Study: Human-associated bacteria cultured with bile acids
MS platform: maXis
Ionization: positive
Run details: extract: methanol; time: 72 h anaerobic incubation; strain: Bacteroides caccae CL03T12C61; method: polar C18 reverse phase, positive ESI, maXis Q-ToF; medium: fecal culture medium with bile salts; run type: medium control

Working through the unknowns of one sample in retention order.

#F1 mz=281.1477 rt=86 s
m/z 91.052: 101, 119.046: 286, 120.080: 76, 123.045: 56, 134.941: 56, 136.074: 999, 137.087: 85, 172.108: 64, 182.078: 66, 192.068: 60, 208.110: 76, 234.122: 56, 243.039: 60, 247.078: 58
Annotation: Composition C14H21N2O4+; not identified further. A better scan would help confirm this.

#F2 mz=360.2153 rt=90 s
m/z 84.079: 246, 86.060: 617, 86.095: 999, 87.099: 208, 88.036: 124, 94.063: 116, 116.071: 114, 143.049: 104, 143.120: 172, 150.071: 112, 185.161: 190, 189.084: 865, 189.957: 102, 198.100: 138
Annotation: Composition C16H30N3O6+; not identified further. A better scan would help confirm this.

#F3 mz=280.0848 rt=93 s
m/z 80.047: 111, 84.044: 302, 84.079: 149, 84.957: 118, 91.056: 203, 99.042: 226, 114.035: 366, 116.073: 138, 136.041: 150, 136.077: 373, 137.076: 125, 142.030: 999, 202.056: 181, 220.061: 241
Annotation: Composition C10H18NO6S+; not identified further. A better scan would help confirm this.

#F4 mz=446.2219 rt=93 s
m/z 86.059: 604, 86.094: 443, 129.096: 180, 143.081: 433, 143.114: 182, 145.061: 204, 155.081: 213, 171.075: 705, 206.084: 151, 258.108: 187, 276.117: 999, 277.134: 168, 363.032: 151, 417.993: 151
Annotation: Tentative composition C18H32N5O8+. A better scan would help confirm this. (p = 0.61)

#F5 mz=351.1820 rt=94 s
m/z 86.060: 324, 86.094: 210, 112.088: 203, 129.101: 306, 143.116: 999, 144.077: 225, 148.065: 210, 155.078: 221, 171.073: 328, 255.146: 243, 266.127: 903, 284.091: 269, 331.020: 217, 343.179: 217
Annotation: Tentative composition C19H28ClN2O2+. A better scan would help confirm this. Some main peaks are unassigned, so the spectrum may be mixed.

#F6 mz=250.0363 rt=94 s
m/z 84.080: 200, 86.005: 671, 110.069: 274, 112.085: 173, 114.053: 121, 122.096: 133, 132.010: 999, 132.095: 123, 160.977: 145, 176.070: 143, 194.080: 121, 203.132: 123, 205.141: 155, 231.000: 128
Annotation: Tentative composition C8H12NO6S+. A better scan would help confirm this.

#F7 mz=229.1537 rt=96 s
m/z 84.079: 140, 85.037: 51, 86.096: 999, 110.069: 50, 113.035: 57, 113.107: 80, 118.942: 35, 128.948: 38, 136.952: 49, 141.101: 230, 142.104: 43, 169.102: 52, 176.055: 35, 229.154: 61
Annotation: Likely formula C11H20N2O3 ([M+H]+, ion C11H21N2O3+). A better scan would help confirm this. (p = 0.91)

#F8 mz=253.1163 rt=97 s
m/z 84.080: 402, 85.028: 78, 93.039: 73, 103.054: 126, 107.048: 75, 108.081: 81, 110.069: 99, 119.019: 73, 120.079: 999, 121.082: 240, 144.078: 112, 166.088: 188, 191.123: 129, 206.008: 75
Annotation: Low-mass fragments fit 108.081 C7H10N+, 103.054 C8H7+, 85.028 C4H5O2+, 84.080 C5H10N+. Possible markers: 84.080 (lysine or pipecolate immonium).

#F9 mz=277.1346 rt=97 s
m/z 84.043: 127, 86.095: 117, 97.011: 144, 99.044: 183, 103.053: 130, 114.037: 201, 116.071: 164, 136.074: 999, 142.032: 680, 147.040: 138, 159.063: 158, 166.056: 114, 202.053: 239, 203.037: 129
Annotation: Low-mass fragments fit 116.071 C5H10NO2+, 86.095 C5H12N+.

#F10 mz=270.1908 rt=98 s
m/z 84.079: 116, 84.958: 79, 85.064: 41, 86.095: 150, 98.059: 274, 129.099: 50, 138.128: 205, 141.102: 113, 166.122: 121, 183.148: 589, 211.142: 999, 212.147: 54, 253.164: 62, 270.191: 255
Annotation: Assigned ions: 166.122 C10H16NO+, 138.128 C9H16N+. Likely formula C12H23N5O2 ([M+H]+, ion C12H24N5O2+). (p = 0.71).
Chance of each structure for C12H23N5O2 [M+H]+: cyclo(L-Leu-Arg), CC(C)CC1NC(=O)C(CCCNC(=N)N)NC1=O: 15% | something else: 85%

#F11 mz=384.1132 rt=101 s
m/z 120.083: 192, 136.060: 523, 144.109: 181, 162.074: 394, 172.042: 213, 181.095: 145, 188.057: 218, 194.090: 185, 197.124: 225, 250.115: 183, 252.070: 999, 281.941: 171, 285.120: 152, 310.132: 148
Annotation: Fragments: 285.120 C11H17N4O5+, 188.057 C8H6N5O+, 136.060 C4H10NO4+. [M+H]+ of C14H17N5O8; a weak lead is S-N6-succinyladenosine, O=C(O)CC(Nc1ncnc2c1ncn2C1OC(CO)C(O)C1O)C(=O)O or something close to it.

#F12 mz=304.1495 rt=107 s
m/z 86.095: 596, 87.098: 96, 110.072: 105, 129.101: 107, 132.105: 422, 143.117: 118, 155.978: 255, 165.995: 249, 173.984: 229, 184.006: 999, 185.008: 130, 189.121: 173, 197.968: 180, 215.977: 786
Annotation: Composition C12H22N3O6+; not identified further. A better scan would help confirm this. Some main peaks are unassigned, so the spectrum may be mixed.

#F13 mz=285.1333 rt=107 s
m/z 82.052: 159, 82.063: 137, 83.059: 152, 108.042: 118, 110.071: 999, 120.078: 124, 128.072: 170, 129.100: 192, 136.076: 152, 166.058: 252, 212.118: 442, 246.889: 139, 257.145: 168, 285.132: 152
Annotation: Tentative composition C15H17N4O2+. A better scan would help confirm this.

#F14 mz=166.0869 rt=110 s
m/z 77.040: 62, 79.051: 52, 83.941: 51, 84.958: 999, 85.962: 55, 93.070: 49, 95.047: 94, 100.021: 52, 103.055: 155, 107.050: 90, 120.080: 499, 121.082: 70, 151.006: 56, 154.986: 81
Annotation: Tentative composition C9H12NO2+. A better scan would help confirm this. Some main peaks are unassigned, so the spectrum may be mixed.

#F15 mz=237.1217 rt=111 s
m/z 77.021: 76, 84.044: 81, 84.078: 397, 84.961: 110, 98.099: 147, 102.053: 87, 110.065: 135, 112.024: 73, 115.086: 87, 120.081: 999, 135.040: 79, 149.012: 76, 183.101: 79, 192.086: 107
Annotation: Tentative composition C10H18N2NaO3+. Another ion of the same compound would help confirm this. (p = 0.72)

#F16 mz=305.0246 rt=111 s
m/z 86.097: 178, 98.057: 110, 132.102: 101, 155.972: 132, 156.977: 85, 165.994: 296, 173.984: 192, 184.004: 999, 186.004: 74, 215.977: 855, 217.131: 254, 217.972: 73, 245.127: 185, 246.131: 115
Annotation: Low-mass fragments fit 86.097 C5H12N+. Possible markers: 86.097 (leucine or isoleucine immonium).

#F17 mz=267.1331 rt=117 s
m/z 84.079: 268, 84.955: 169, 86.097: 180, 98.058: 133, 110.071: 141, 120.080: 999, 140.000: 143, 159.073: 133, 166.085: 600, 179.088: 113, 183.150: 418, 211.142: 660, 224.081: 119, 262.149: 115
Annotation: Tentative composition C13H19N2O4+. A better scan would help confirm this.

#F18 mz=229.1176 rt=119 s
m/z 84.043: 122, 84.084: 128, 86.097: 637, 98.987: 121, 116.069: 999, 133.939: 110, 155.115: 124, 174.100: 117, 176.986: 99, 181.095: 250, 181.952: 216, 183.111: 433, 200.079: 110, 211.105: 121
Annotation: Composition C10H17N2O4+; not identified further. A better scan would help confirm this.

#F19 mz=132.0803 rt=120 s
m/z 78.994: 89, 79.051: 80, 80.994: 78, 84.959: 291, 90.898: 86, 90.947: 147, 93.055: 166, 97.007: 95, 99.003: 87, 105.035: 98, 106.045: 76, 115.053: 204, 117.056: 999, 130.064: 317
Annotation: Composition C9H10N+; not identified further. A better scan would help confirm this.

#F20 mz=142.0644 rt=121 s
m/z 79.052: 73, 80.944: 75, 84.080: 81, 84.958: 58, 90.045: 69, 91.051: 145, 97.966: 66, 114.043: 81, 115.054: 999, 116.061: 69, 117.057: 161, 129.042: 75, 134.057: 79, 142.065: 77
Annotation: Composition C10H8N+; not identified further. A better scan would help confirm this. (p = 0.93)

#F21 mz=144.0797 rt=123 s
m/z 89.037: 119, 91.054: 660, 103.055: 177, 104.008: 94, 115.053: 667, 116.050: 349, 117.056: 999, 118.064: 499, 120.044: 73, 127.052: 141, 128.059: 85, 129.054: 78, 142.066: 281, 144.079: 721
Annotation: Losses from the precursor: NH3 to 127.052. Low-mass fragments fit 142.066 C10H8N+, 116.050 C8H6N+, 91.054 C7H7+. Possible markers: 91.054 (benzyl or tropylium).

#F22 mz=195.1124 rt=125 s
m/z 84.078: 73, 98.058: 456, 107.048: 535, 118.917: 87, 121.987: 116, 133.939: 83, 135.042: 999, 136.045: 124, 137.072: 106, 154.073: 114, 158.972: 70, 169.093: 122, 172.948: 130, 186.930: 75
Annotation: Composition C10H15N2O2+; not identified further. A better scan would help confirm this. Some main peaks are unassigned, so the spectrum may be mixed.

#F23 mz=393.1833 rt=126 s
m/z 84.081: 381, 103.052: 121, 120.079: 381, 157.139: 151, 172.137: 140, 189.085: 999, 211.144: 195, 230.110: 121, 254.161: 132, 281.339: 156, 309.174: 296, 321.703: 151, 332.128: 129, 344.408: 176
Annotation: Low-mass fragments fit 84.081 C5H10N+. Possible markers: 84.081 (lysine or pipecolate immonium).

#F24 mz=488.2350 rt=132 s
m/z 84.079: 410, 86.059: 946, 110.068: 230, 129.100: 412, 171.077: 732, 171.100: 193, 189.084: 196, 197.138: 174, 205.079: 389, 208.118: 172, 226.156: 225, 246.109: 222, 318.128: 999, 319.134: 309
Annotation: Tentative composition C20H34N5O9+.

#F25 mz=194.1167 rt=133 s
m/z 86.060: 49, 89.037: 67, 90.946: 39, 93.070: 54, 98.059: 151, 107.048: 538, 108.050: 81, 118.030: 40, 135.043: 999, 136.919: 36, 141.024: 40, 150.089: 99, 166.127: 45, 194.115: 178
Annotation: Likely formula C11H15NO2 ([M+H]+, ion C11H16NO2+). A better scan would help confirm this. (p = 0.79)

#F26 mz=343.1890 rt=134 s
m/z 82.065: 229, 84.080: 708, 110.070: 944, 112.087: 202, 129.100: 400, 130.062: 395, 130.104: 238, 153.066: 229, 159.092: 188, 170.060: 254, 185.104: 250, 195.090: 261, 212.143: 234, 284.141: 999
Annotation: Low-mass fragments fit 84.080 C5H10N+, 82.065 C5H8N+. Possible markers: 84.080 (lysine or pipecolate immonium).

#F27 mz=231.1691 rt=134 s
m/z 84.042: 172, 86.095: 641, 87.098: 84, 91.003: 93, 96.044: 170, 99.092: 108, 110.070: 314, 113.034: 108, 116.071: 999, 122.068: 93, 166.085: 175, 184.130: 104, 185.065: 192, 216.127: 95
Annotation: Composition C11H23N2O3+; not identified further. A better scan would help confirm this. Some main peaks are unassigned, so the spectrum may be mixed.

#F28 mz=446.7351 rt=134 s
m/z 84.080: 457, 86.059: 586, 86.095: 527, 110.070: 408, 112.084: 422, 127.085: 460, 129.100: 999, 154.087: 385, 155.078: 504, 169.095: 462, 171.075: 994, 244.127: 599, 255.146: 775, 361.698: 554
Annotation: Low-mass fragments fit 154.087 C8H12NO2+.

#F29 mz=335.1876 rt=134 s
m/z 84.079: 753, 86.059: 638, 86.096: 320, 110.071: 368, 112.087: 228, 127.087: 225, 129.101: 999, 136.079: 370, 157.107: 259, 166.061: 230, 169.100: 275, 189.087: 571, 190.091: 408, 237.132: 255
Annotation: Low-mass fragments fit 86.096 C5H12N+. Possible markers: 86.096 (leucine or isoleucine immonium).
